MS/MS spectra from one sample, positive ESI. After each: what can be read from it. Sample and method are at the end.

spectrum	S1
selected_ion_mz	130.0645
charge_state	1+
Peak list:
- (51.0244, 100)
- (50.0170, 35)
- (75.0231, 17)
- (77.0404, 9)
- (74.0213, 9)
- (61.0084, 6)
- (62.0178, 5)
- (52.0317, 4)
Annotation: Ion formula C9H8N+; adduct and structure open. A better scan would help confirm this. Estimated probability 0.98. Elutes at 83 s.
Peaks:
  51.0244 C4H3+ (loss of C5H5N)

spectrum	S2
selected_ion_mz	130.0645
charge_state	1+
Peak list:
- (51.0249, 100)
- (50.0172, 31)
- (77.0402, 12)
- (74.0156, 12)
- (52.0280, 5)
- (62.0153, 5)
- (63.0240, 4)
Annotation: Ion formula C9H8N+; adduct and structure open. A better scan would help confirm this. Much of the strong signal is not assigned to this ion. Elutes at 82 s.

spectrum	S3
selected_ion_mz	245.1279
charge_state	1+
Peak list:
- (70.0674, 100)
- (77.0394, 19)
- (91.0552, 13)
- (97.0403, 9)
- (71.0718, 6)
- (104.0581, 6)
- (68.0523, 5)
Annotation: C14H17N2O2+; most likely C14H16N2O2 as [M+H]+. No structure assigned. Much of the strong signal is not assigned to this ion. Elutes at 81 s.

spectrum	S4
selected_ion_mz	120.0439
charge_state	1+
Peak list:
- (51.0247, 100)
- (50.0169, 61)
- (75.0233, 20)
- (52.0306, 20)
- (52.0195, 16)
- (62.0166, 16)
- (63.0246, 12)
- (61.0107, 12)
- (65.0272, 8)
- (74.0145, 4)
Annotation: Ion formula C7H6NO+; adduct and structure open. A better scan would help confirm this. Much of the strong signal is not assigned to this ion. Elutes at 81 s.

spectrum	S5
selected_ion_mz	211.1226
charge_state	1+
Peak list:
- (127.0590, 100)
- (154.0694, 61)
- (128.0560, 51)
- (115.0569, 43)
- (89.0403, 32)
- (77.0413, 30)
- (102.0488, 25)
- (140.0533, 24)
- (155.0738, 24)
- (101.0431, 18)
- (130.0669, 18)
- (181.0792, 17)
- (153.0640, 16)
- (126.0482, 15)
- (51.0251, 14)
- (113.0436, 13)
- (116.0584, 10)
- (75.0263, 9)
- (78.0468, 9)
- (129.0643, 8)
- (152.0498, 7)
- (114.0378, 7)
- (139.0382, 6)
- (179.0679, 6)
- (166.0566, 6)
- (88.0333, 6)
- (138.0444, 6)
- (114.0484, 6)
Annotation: Tentative composition C14H15N2+. A better scan would help confirm this. Much of the strong signal is not assigned to this ion. Elutes at 83 s.

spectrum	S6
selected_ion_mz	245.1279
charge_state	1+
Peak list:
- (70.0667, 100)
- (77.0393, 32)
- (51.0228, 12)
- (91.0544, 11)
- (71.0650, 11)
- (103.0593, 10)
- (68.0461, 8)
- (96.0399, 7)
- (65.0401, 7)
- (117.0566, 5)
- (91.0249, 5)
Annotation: Tentative composition C14H17N2O2+. A better scan would help confirm this. Much of the strong signal is not assigned to this ion. Elutes at 81 s.

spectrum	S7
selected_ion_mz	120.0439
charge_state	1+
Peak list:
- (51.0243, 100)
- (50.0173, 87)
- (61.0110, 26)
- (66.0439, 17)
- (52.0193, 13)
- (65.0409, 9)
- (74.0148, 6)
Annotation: Ion formula C7H6NO+; adduct and structure open. A better scan would help confirm this. Much of the strong signal is not assigned to this ion. Elutes at 80 s.

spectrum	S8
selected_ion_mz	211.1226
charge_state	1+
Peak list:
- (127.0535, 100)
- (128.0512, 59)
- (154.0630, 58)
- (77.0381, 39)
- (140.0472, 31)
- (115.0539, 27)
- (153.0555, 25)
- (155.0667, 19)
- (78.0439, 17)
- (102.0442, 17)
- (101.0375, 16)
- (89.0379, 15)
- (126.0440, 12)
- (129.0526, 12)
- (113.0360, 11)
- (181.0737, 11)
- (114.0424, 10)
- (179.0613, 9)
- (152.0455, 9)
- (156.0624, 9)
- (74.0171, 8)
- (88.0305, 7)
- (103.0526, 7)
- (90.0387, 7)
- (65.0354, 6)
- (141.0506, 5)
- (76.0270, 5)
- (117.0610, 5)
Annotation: Tentative composition C14H15N2+. A better scan would help confirm this. Much of the strong signal is not assigned to this ion. Elutes at 83 s.

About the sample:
Source: Antarctic bacteria
MS platform: Agilent QTOF
Medium: YES
Data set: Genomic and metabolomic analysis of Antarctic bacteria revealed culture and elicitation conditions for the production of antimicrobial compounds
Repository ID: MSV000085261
